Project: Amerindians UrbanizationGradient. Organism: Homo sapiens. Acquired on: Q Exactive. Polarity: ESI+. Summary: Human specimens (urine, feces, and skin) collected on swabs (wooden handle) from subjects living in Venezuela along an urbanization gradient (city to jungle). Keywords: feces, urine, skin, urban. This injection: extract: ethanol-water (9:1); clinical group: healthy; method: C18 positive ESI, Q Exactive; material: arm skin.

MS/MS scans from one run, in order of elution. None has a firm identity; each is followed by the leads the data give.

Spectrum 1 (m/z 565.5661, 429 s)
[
(281.2947,33) C18H37N2+
(282.2786,100) C18H36NO+
(283.2824,4)
(299.3051,26) C18H39N2O+
(309.3258,32) C20H41N2+
(310.3096,97) C20H40NO+
(311.3129,6)
(327.3368,26) C20H43N2O+
(565.5638,12) C36H73N2O2+ precursor
]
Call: [M+H]+ of C36H72N2O2; probably N-[2-(hexadecanoylamino)ethyl]octadecanamide, CCCCCCCCCCCCCCCCCC(=O)NCCNC(=O)CCCCCCCCCCCCCCC or a near isomer. Likely class: Fatty Acyls. (p = 0.73).
Chance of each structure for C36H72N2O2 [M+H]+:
- 0.73 N-[2-(hexadecanoylamino)ethyl]octadecanamide, CCCCCCCCCCCCCCCCCC(=O)NCCNC(=O)CCCCCCCCCCCCCCC
- 0.27 not listed

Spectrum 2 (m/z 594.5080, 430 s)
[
(99.0442,66) C5H7O2+
(101.0598,24) C5H9O2+
(113.0598,26) C6H9O2+
(175.1117,34) C12H15O+
(193.1222,40) C12H17O2+
(211.1331,62) C12H19O3+
(264.2686,42) C18H34N+
(309.3264,41)
(310.3087,100) C20H40NO+
(311.3132,30)
]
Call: Tentative composition C36H68NO5+. This scan alone may not settle the call. (p = 0.72)

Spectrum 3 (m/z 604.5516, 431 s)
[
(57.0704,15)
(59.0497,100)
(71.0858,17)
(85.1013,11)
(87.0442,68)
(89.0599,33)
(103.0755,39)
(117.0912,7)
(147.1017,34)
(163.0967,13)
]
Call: Ranked ion formulas (unconfirmed): C35H74NO6+ 0.61. Top candidate: [M+NH4]+ of C35H70O6. Assuming C35H74NO6+: fragments: 163.0967 C7H15O4+, 147.1017 C7H15O3+, 117.0912 C6H13O2+, 103.0755 C5H11O2+, 87.0442 C4H7O2+, 85.1013 C6H13+, 71.0858 C5H11+, 59.0497 C3H7O+, 57.0704 C4H9+.

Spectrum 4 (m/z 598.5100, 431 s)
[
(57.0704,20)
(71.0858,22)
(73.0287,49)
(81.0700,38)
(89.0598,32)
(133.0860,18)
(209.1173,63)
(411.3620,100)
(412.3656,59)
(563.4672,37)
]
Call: Fragments with one fitting formula: 89.0598 C4H9O2+, 81.0700 C6H9+, 73.0287 C3H5O2+, 71.0858 C5H11+, 57.0704 C4H9+.

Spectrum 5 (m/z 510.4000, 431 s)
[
(57.0341,47) C3H5O+
(57.0704,36) C4H9+
(71.0859,47) C5H11+
(73.0288,93) C3H5O2+
(85.1012,30) C6H13+
(89.0599,100) C4H9O2+
(95.0491,44) C6H7O+
(133.0858,70)
(177.1122,27) C8H17O4+
(283.1747,55) C12H27O7+
]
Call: Ion C26H56NO8+, likely [M+NH4]+ of C26H52O8; structure open. (p = 0.89).
Chance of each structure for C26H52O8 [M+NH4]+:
- 0.30 CCCCCCCCCCCCCC(=O)OCCOCCOCCOCCOCCOCCO
- 0.70 not listed

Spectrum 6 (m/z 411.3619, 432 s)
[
(57.0704,3) C4H9+
(69.0702,3) C5H9+
(81.0701,33) C6H9+
(87.0440,7)
(95.0856,9) C7H11+
(97.1012,3) C7H13+
(107.0491,7) C7H7O+
(109.1010,5) C8H13+
(157.1010,5) C12H13+
(411.3622,100) C29H47O+ precursor
]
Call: Ion C29H47O+, likely [M+H]+ of C29H46O; structure open. Likely class: Steroids and steroid derivatives. (p = 0.80).
Chance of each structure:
- 0.32 Stigmasta-3,5-dien-7-one, CCC(CCC(C)C1CCC2C3C(=O)C=C4C=CCCC4(C)C3CCC12C)C(C)C as [M+H]+
- 0.06 CCC(CCC(C)C1CCC2C3C(=O)C=C4CC(O)CCC4(C)C3CCC12C)C(C)C as [M+H-H2O]+
- 0.04 Stigmasta-4,6-dien-3-one, CCC(CCC(C)C1CCC2C3C=CC4=CC(=O)CCC4(C)C3CCC12C)C(C)C as [M+H]+
- 0.58 not listed

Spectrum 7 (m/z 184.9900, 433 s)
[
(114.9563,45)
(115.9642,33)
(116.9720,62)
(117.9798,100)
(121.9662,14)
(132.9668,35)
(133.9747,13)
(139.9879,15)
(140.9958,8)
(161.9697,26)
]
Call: Reads as inorganic or metal-containing ion. (p = 0.80)

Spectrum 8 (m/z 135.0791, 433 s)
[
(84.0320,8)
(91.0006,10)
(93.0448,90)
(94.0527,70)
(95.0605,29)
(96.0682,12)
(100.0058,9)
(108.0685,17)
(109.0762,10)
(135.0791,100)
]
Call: Precursor loses HCN to 108.0685. Fragments with one fitting formula: 95.0605 C5H7N2+, 93.0448 C5H5N2+.

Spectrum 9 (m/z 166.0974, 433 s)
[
(83.0606,18) C4H7N2+ loss of C4H5NO
(102.9563,5)
(107.0604,8) C6H7N2+ loss of C2H5NO
(122.0713,51) C6H8N3+ loss of C2H4O
(124.0870,100) C6H10N3+ loss of C2H2O
(125.0822,70)
(125.9724,6)
(138.1027,4) C7H12N3+ loss of CO
(148.0870,8) C8H10N3+ loss of H2O
(166.0976,39) C8H12N3O+ precursor
]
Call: Ion C8H12N3O+, likely [M+H]+ of C8H11N3O; structure open. (p = 0.88).
Chance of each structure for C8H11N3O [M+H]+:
- 0.05 N-[(2-methylpyrimidin-4-yl)methyl]acetamide, CC(=O)NCc1ccnc(C)n1
- 0.05 CC(=O)Cc1cnc(C)nc1N (in silico)
- 0.03 Cc1ncc(CCC=O)c(N)n1 (in silico)
- 0.87 not listed

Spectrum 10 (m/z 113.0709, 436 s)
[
(54.0344,13) C3H4N+ loss of C2H5NO
(70.0655,7) C4H8N+ loss of HNCO
(71.0607,9) C3H7N2+ loss of C2H2O
(72.0811,4)
(83.0606,100) C4H7N2+ loss of CH2O
(89.0021,4)
(95.0605,5) C5H7N2+ loss of H2O
(96.0808,5)
(113.0710,11) C5H9N2O+ precursor
]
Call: Ion C5H9N2O+, likely [M+H]+ of C5H8N2O; structure open. (p = 0.77)

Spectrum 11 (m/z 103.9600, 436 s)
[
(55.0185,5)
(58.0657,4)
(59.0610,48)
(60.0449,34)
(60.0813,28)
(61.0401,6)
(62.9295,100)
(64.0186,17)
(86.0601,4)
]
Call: Unassigned.

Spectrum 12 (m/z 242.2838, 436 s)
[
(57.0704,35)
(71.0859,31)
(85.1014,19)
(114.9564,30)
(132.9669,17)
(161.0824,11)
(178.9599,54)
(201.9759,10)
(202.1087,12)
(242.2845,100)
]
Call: The ion is C16H36N+. May be an in-source fragment.

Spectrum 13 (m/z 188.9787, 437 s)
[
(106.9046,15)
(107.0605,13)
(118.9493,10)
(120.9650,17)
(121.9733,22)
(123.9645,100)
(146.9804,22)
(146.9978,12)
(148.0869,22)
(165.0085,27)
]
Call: Reads as inorganic or metal-containing ion. (p = 0.80)

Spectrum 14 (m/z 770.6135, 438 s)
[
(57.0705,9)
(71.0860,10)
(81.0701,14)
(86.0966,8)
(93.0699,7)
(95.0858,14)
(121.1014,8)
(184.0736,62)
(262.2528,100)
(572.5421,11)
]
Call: Fragments with one fitting formula: 95.0858 C7H11+, 93.0699 C7H9+, 86.0966 C5H12N+, 81.0701 C6H9+, 71.0860 C5H11+, 57.0705 C4H9+.

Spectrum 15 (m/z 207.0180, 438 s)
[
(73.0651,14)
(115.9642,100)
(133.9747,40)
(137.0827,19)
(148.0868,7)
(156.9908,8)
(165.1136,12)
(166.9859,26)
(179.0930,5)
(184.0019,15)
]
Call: Reads as inorganic or metal-containing ion. This scan alone may not settle the call. (p = 0.78)

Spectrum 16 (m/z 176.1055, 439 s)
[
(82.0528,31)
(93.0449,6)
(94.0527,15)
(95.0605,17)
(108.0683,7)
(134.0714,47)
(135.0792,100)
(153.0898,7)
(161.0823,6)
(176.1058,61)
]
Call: No annotation.

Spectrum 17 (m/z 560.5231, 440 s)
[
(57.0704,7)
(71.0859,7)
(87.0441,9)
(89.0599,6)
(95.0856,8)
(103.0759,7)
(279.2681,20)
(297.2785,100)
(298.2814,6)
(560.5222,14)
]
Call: Fragments with one fitting formula: 103.0759 C5H11O2+, 95.0856 C7H11+, 89.0599 C4H9O2+, 87.0441 C4H7O2+, 71.0859 C5H11+, 57.0704 C4H9+. Ranked ion formulas (unconfirmed): C33H70NO5+ 0.49.

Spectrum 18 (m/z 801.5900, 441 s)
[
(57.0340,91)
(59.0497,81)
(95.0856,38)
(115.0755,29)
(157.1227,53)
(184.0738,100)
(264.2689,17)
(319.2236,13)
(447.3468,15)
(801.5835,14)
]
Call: Fragments with one fitting formula: 157.1227 C9H17O2+, 95.0856 C7H11+, 59.0497 C3H7O+, 57.0340 C3H5O+.

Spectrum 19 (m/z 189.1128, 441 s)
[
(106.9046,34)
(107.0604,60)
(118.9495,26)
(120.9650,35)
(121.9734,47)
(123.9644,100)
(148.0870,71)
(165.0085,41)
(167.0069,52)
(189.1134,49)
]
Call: Tentative composition C10H13N4+. This spectrum alone may not be enough to confirm it. Some main peaks are unassigned, so the spectrum may be mixed.

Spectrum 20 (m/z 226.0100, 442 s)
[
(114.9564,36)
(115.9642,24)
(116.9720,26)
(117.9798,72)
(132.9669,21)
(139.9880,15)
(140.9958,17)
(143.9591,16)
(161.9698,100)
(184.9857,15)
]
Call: Reads as inorganic or metal-containing ion. (p = 0.80)

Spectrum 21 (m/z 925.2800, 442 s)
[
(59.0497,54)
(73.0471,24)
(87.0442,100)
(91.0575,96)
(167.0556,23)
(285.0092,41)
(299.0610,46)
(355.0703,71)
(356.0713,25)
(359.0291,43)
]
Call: Reads as siloxane background ion. (p = 0.95)

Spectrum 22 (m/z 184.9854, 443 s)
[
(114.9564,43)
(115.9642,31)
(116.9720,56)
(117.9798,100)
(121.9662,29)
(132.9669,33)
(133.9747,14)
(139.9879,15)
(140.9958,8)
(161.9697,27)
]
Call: Reads as inorganic or metal-containing ion. (p = 0.80)

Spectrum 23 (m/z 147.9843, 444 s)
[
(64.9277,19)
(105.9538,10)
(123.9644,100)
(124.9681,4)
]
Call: Reads as inorganic or metal-containing ion. (p = 0.80)

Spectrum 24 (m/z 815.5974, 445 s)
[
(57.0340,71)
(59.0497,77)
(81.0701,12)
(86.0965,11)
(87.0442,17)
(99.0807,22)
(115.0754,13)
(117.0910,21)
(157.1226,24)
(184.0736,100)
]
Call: Fragments with one fitting formula: 87.0442 C4H7O2+, 86.0965 C5H12N+, 81.0701 C6H9+, 59.0497 C3H7O+, 57.0340 C3H5O+.

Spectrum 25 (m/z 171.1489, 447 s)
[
(72.0448,45) C3H6NO+ loss of C6H13N
(83.0858,14) C6H11+ loss of C3H8N2O
(89.0711,73) C3H9N2O+ loss of C6H10
(171.1494,100) C9H19N2O+ precursor
]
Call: Ion C9H19N2O+, likely [M+H]+ of C9H18N2O; structure open. (p = 0.90).
Chance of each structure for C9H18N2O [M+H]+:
- 0.28 3-Cyclohexyl-1,1-dimethylurea, CN(C)C(=O)NC1CCCCC1
- 0.72 not listed

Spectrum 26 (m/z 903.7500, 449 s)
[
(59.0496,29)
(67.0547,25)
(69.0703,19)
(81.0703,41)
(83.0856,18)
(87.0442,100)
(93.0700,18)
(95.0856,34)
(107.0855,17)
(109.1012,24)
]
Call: Fragments with one fitting formula: 109.1012 C8H13+, 107.0855 C8H11+, 95.0856 C7H11+, 93.0700 C7H9+, 87.0442 C4H7O2+, 83.0856 C6H11+, 81.0703 C6H9+, 69.0703 C5H9+, 67.0547 C5H7+, 59.0496 C3H7O+.

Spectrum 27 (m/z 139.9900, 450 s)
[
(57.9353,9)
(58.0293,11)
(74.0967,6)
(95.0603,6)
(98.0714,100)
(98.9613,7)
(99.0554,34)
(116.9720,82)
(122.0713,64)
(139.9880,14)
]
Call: Unknown.

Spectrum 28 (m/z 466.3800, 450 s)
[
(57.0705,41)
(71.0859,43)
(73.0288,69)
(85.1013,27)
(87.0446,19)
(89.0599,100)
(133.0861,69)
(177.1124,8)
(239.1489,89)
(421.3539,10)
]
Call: Fragments with one fitting formula: 89.0599 C4H9O2+, 87.0446 C4H7O2+, 85.1013 C6H13+, 73.0288 C3H5O2+, 71.0859 C5H11+, 57.0705 C4H9+.

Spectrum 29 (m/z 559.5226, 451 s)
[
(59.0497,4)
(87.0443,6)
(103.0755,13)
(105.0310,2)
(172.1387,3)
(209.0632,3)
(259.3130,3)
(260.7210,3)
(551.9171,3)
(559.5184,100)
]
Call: Fragments with one fitting formula: 87.0443 C4H7O2+, 59.0497 C3H7O+.

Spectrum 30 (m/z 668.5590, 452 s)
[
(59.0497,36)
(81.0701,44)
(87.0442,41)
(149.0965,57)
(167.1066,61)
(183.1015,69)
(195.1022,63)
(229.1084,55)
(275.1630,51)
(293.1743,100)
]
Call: Fragments with one fitting formula: 149.0965 C10H13O+, 87.0442 C4H7O2+, 81.0701 C6H9+, 59.0497 C3H7O+. Ranked ion formulas (unconfirmed): C43H74NO4+ 0.39.

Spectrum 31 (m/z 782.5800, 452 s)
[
(59.0496,22) C3H7O+
(81.0703,15) C6H9+
(83.0858,14) C6H11+
(86.0966,35) C5H12N+
(87.0442,48) C4H7O2+
(95.0856,20) C7H11+
(109.1012,16) C8H13+
(146.9819,100) C2H5NaO4P+
(227.1283,23)
(599.4969,21)
]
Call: Tentative composition C41H82N3NaO7P+. This ion alone may not settle the call. (p = 0.55)

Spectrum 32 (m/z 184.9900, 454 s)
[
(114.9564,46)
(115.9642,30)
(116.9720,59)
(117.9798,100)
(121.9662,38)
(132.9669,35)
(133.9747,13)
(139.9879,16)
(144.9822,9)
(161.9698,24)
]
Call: Reads as inorganic or metal-containing ion. (p = 0.80)

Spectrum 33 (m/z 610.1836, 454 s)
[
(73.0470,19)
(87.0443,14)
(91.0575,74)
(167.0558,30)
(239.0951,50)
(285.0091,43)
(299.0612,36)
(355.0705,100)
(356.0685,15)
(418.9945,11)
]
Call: Reads as siloxane background ion. (p = 0.95)

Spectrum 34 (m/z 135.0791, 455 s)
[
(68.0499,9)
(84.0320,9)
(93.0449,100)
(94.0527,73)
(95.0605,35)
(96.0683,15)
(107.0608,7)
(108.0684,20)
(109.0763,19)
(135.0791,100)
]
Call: Precursor loses HCN to 108.0684. Fragments with one fitting formula: 95.0605 C5H7N2+, 93.0449 C5H5N2+, 68.0499 C4H6N+.
